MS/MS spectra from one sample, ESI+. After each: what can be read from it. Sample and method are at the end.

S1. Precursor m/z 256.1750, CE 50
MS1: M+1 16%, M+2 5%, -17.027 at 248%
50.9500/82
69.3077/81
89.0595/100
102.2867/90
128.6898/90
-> The ion is C10H26NO6+. Another ion of the same compound would help confirm this. Much of the strong signal is not assigned to this ion. Eluted at 0.1 min.

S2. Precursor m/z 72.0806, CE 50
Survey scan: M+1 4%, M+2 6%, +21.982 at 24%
44.0494/28 [C2H6N+ (C2H4 lost)]
46.0848/20
55.0542/31 [C4H7+ (NH3 lost)]
72.0808/100 [C4H10N+ (precursor)]
-> Likely formula C4H9N ([M+H]+, ion C4H10N+). Eluted at 0.1 min.
Possible structures for C4H9N [M+H]+ (probability): Pyrrolidine, C1CCNC1 (0.34); butan-1-imine, CCCC=N (0.03); not listed (0.63)

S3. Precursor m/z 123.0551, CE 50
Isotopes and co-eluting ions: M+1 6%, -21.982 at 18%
43.4085/3
48.4820/4
65.7569/4
80.0493/22 [C5H6N+ (HNCO lost)]
106.0283/3 [C6H4NO+ (NH3 lost)]
107.7809/4
123.0552/100 [C6H7N2O+ (precursor)]
-> Likely Nicotinamide, NC(=O)c1cccnc1 (C6H6N2O, [M+H]+). Eluted at 0.0 min.
Possible structures for C6H6N2O [M+H]+ (probability): Nicotinamide, NC(=O)c1cccnc1 (0.89); not listed (0.11)

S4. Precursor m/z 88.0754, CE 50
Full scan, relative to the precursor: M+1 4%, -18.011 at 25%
43.0178/34 [C2H3O+ (C2H7N lost)]
59.7759/11
70.0650/100 [C4H8N+ (H2O lost)]
88.0755/97 [C4H10NO+ (precursor)]
-> Likely formula C4H9NO ([M+H]+, ion C4H10NO+). Eluted at 0.1 min.
Possible structures for C4H9NO [M+H]+ (probability): Dimethylacetamide, CC(=O)N(C)C (0.24); 3-aminobutan-2-one, CC(=O)C(C)N (0.07); pyrrolidin-3-ol, OC1CCNC1 (0.04); 2-(1-Aziridinyl)ethanol, OCCN1CC1 (0.03); not listed (0.62)

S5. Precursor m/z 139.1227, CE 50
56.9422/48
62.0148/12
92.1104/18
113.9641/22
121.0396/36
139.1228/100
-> Tentative composition C8H15N2+. Much of the strong signal is not assigned to this ion. The spectrum may be mixed. Eluted at 0.1 min.

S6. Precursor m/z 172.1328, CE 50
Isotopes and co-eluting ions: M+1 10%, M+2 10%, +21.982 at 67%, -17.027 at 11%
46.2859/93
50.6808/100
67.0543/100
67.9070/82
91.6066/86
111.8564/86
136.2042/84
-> The ion is C9H18NO2+. Much of the strong signal is not assigned to this ion. Eluted at 0.1 min.

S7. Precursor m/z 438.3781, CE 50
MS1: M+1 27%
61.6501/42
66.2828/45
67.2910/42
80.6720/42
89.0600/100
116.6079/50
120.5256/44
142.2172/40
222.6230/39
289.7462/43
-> Tentative composition C23H52NO6+. This scan alone may not settle the call. Much of the strong signal is not assigned to this ion. Eluted at 0.1 min.

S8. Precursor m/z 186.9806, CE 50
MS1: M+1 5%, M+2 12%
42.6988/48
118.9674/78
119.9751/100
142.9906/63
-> Likely inorganic or metal-containing ion. This scan alone may not settle the call. Eluted at 0.1 min.

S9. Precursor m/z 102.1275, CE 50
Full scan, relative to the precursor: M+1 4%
46.0651/7 [C2H8N+ (C4H8 lost)]
58.0651/6 [C3H8N+ (C3H8 lost)]
74.0965/14 [C4H12N+ (C2H4 lost)]
102.1276/100 [C6H16N+ (precursor)]
-> Tentatively Triethylamine, CCN(CC)CC or a related isomer (C6H15N, [M+H]+). Eluted at 0.0 min.
Possible structures for C6H15N [M+H]+ (probability): Triethylamine, CCN(CC)CC (0.48); not listed (0.52)

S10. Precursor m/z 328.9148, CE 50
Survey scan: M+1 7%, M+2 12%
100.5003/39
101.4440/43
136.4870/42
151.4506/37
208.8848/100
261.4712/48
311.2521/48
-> Likely inorganic or metal-containing ion. This scan alone may not settle the call. Eluted at 0.1 min.

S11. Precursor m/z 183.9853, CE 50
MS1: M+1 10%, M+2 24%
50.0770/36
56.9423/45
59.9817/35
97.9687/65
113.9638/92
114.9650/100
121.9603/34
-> Likely inorganic or metal-containing ion. This scan alone may not settle the call. Eluted at 0.1 min.

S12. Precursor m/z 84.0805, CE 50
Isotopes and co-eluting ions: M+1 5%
40.4724/18
42.0338/100 [C2H4N+ (C3H6 lost)]
51.8793/17
68.5713/18
-> The ion is C5H10N+. This scan alone may not settle the call. Eluted at 0.0 min.

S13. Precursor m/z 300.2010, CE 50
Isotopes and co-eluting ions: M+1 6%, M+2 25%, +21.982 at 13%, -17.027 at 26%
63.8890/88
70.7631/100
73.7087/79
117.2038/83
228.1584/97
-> The ion is C12H30NO7+. This scan alone may not settle the call. Much of the strong signal is not assigned to this ion. Eluted at 0.1 min.

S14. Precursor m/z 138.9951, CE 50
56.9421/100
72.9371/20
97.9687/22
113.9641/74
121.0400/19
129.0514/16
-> Likely inorganic or metal-containing ion. Eluted at 0.1 min.

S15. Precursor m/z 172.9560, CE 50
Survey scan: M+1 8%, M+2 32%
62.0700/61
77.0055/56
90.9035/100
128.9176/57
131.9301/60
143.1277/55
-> Likely inorganic or metal-containing ion. This scan alone may not settle the call. Eluted at 0.1 min.

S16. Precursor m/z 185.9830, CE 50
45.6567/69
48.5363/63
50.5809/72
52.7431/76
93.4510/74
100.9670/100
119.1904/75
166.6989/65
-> Likely inorganic or metal-containing ion. This scan alone may not settle the call. The spectrum may be mixed. Eluted at 0.1 min.

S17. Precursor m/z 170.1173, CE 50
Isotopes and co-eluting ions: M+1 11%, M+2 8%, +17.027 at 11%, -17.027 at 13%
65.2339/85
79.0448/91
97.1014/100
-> The ion is C9H16NO2+. This scan alone may not settle the call. Much of the strong signal is not assigned to this ion. Eluted at 0.1 min.

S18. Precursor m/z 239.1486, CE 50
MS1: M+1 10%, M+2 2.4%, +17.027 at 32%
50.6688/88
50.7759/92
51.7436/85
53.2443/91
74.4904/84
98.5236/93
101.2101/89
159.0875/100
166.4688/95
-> The ion is C10H23O6+. This scan alone may not settle the call. Much of the strong signal is not assigned to this ion. Eluted at 0.0 min.

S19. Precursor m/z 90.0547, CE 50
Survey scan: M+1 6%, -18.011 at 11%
44.0494/100 [C2H6N+ (CH2O2 lost)]
59.0376/13
72.0805/29
-> Likely formula C3H7NO2 ([M+H]+, ion C3H8NO2+). Eluted at 0.1 min.
Possible structures for C3H7NO2 [M+H]+ (probability): Alanine, CC(N)C(=O)O (0.30); Sarcosine, CNCC(=O)O (0.04); beta-Alanine, NCCC(=O)O (0.03); not listed (0.63)

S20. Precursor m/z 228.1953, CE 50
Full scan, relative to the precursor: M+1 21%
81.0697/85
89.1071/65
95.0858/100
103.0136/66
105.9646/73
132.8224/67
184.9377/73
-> The ion is C13H26NO2+. Eluted at 0.1 min.

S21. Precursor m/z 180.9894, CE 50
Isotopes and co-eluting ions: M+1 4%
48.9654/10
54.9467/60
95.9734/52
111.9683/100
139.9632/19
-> Likely inorganic or metal-containing ion. Eluted at 0.1 min.

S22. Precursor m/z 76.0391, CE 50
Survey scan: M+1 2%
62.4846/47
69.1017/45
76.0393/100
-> The ion is C2H6NO2+. This scan alone may not settle the call. Eluted at 0.0 min.

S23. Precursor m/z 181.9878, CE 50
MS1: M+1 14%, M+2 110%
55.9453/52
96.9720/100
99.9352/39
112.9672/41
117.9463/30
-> Likely inorganic or metal-containing ion. Eluted at 0.1 min.

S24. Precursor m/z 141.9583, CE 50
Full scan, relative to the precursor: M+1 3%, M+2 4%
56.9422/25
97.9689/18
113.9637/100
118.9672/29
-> Likely inorganic or metal-containing ion. Eluted at 0.0 min.

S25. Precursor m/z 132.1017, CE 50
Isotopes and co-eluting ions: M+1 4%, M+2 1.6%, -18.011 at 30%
44.0494/11 [C2H6N+ (C4H8O2 lost)]
76.6409/8
86.0964/100 [C5H12N+ (CH2O2 lost)]
88.0757/9 [C4H10NO+ (C2H4O lost)]
88.5503/8
121.4739/10
-> Likely formula C6H13NO2 ([M+H]+, ion C6H14NO2+). Class: Carboxylic acids and derivatives. Eluted at 0.0 min.
Possible structures for C6H13NO2 [M+H]+ (probability): Leucine, CC(C)CC(N)C(=O)O (0.14); Isoleucine, CCC(C)C(N)C(=O)O (0.04); not listed (0.82)

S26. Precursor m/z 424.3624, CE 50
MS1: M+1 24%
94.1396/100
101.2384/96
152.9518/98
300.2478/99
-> Tentative composition C22H50NO6+. This scan alone may not settle the call. Much of the strong signal is not assigned to this ion. Eluted at 0.1 min.

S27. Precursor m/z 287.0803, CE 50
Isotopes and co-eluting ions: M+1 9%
97.0050/27 [CH6O3P+ (C8H15O3P lost)]
99.0798/32 [C6H11O+ (C3H10O5P2 lost)]
140.1737/20
177.0673/100 [C7H14O3P+ (C2H7O3P lost)]
180.0809/86
261.8705/23
-> Tentatively CCC1(COP(C)(=O)OC)COP(C)(=O)OC1 (C9H20O6P2, [M+H]+). This scan alone may not settle the call. Eluted at 0.1 min.
Possible structures for C9H20O6P2 [M+H]+ (probability): CCC1(COP(C)(=O)OC)COP(C)(=O)OC1 (0.51); not listed (0.49)

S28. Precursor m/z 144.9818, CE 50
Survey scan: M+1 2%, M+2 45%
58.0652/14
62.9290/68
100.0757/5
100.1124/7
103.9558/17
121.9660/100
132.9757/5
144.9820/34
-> Likely inorganic or metal-containing ion. This scan alone may not settle the call. Eluted at 0.0 min.

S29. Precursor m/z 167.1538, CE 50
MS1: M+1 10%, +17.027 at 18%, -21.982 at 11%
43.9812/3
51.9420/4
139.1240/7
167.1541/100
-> The ion is C10H19N2+. This scan alone may not settle the call. Eluted at 0.0 min.

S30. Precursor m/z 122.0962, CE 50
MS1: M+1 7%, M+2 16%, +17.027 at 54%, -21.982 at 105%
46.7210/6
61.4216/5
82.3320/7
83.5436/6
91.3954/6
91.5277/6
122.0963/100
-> Tentative composition C8H12N+. Another ion of the same compound would help confirm this. Eluted at 0.1 min.

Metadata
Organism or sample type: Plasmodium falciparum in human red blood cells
MS platform: Thermo Orbitrap Exploris 240
Strain: PfD7-GFP
Material: red blood cells
Health: infected
Time: 8 h
Treatment: vehicle (DMSO)
Sample: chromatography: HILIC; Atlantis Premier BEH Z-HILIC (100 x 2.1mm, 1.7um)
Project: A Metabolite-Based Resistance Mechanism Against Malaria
